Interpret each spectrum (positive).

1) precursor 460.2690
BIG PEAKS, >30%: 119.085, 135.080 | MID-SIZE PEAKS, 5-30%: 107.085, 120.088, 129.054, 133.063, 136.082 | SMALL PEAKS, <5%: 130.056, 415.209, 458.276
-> By mass alone: 119.085 C9H11+, 107.085 C8H11+. No confident formula. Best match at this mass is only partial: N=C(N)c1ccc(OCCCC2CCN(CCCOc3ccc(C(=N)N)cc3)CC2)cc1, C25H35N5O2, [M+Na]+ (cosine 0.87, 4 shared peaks). Elutes at 5.7 min.

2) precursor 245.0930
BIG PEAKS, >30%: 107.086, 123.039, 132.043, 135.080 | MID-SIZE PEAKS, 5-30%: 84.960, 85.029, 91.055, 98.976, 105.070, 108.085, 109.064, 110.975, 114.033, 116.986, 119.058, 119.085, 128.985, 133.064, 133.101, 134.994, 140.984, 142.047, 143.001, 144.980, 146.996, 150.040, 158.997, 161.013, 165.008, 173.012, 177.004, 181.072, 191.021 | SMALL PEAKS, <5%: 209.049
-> By mass alone: 119.085 C9H11+, 107.086 C8H11+, 105.070 C8H9+, 91.055 C7H7+, 85.029 C4H5O2+. No confident formula. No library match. Elutes at 5.7 min.

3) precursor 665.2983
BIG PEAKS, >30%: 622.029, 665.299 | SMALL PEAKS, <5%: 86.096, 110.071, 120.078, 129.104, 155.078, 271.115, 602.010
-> By mass alone: 110.071 C5H8N3+, 86.096 C5H12N+. No confident formula. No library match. Elutes at 4.0 min.

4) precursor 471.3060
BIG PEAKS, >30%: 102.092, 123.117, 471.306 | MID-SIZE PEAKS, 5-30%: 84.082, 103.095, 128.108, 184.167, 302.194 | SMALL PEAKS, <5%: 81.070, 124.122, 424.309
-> C24H43N2O7+; most likely C24H42N2O7 as [M+H]+. No structure assigned. Elutes at 4.7 min.

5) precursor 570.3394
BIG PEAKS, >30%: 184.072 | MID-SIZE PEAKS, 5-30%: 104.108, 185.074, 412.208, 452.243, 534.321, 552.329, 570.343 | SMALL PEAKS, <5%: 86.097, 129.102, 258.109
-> Neutral losses: H2O to 552.329. Tentatively the lipid LPC 18:1;O3 (C26H52NO10P, [M+H]+). Elutes at 4.0 min.

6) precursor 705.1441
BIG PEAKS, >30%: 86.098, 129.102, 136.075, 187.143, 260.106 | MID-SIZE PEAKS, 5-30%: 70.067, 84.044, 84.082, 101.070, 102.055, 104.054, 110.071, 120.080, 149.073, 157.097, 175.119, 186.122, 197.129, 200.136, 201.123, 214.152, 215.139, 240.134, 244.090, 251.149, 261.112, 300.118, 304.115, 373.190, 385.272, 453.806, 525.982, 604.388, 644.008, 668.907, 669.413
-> By mass alone: 120.080 C8H10N+, 110.071 C5H8N3+, 102.055 C4H8NO2+, 84.082 C5H10N+, 84.044 C4H6NO+. No confident formula. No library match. Elutes at 3.9 min.

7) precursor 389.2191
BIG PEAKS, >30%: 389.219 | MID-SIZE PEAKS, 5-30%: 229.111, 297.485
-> Ion formula probably C23H30N2NaO2+. This scan alone may not settle the call. Elutes at 5.4 min.

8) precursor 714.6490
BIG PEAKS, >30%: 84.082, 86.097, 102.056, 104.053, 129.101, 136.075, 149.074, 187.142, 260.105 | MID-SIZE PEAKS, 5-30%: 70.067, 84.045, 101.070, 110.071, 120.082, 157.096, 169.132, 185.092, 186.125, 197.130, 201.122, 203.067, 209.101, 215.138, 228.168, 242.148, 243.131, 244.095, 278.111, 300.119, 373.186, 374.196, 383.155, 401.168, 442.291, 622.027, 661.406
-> By mass alone: 102.056 C4H8NO2+, 101.070 C4H9N2O+, 86.097 C5H12N+, 84.045 C4H6NO+. No confident formula. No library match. Elutes at 3.9 min.

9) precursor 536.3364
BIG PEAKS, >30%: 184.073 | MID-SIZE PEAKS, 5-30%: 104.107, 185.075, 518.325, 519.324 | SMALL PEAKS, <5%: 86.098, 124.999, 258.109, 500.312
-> Neutral losses: H2O to 518.325. C26H51NO8P+; most likely C26H50NO8P as [M+H]+. No structure assigned. Elutes at 5.2 min.

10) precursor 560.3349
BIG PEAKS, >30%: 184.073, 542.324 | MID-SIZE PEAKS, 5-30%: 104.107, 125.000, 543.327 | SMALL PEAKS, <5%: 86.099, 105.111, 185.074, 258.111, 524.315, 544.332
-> Neutral losses: H2O to 542.324. Probably LPC 20:4;O, C28H50NO8P, as [M+H]+. Elutes at 5.4 min.

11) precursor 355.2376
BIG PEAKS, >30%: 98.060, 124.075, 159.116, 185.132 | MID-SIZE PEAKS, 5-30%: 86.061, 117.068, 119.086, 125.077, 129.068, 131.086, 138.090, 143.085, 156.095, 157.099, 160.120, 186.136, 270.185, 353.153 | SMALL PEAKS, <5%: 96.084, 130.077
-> Ion formula probably C22H31N2O2+. Elutes at 5.1 min.

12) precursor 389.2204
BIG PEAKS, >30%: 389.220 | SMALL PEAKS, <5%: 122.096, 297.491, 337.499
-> Ion formula probably C23H30N2NaO2+. This scan alone may not settle the call. Elutes at 5.4 min.

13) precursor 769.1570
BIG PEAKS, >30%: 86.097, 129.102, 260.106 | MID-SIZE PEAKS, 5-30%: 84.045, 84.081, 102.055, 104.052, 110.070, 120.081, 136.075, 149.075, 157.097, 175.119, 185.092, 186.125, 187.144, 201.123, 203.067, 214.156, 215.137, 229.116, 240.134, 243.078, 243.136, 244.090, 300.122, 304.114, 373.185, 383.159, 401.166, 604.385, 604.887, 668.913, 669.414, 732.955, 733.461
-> By mass alone: 120.081 C8H10N+, 102.055 C4H8NO2+, 86.097 C5H12N+, 84.081 C5H10N+, 84.045 C4H6NO+. No confident formula. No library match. Elutes at 3.9 min.

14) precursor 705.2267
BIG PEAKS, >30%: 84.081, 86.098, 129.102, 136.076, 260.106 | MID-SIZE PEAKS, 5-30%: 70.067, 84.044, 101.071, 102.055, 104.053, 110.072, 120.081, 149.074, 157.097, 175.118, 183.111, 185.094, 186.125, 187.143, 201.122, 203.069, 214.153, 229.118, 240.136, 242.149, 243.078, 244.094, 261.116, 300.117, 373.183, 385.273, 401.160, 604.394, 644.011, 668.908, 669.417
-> By mass alone: 136.076 C8H10NO+, 102.055 C4H8NO2+, 101.071 C4H9N2O+, 84.081 C5H10N+, 84.044 C4H6NO+. No confident formula. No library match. Elutes at 4.0 min.

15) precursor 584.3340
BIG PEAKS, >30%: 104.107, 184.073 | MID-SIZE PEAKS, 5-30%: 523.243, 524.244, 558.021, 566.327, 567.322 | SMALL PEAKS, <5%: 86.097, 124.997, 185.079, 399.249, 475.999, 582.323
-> C30H51NO8P+; most likely C30H50NO8P as [M+H]+. No structure assigned. Elutes at 5.4 min.

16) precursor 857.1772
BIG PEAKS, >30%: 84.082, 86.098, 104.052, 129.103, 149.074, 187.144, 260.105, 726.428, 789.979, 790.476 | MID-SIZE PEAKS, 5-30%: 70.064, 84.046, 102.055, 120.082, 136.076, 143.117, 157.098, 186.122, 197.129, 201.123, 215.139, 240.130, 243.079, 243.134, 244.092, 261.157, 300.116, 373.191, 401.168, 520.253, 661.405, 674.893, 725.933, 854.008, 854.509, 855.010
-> By mass alone: 136.076 C8H10NO+, 129.103 C6H13N2O+, 102.055 C4H8NO2+. No confident formula. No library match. Elutes at 3.9 min.

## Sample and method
Sample origin: Mus musculus
Mass spectrometer: impact
Preparation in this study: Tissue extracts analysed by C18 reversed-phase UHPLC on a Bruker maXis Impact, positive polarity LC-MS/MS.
Material: uterus
Treatment: GBS colonization
Method: C18 RP-UHPLC positive maXis Impact
Tags: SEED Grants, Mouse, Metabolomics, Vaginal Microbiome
